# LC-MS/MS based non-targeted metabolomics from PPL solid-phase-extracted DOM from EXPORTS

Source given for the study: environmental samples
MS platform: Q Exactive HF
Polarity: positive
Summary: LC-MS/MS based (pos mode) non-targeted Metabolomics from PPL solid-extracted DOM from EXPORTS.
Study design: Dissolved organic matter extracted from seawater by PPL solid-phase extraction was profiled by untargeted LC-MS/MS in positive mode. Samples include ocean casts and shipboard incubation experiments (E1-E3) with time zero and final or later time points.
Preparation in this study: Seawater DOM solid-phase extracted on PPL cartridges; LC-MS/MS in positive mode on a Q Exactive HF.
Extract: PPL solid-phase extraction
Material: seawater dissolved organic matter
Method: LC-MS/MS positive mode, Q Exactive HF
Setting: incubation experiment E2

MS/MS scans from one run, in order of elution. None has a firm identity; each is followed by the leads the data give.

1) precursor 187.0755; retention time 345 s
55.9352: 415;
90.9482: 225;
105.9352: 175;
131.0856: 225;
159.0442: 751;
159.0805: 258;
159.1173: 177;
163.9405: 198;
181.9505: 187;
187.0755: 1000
The ion is C12H11O2+.

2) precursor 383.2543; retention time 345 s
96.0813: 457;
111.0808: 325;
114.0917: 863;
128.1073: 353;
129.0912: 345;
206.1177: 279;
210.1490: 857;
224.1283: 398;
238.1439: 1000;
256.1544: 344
Tentative composition C20H35N2O5+.
Assigned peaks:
- m/z 96.0813 C6H10N+
- m/z 111.0808 C7H11O+
- m/z 114.0917 C6H12NO+
- m/z 128.1073 C7H14NO+
- m/z 129.0912 C7H13O2+
- m/z 206.1177 C12H16NO2+ loss of C8H19NO3
- m/z 210.1490 C12H20NO2+ loss of C8H15NO3
- m/z 224.1283 C12H18NO3+ loss of C8H17NO2
- m/z 238.1439 C13H20NO3+ loss of C7H15NO2
- m/z 256.1544 C13H22NO4+ loss of C7H13NO

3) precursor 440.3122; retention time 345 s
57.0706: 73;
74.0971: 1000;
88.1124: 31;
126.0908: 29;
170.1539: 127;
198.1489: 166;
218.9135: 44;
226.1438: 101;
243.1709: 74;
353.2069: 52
Tentative composition C23H42N3O5+. Another ion of the same compound would help confirm this.
Assigned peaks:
- m/z 57.0706 C4H9+
- m/z 74.0971 C4H12N+
- m/z 170.1539 C10H20NO+
- m/z 198.1489 C11H20NO2+
- m/z 226.1438 C12H20NO3+
- m/z 243.1709 C12H23N2O3+ loss of C11H19NO2
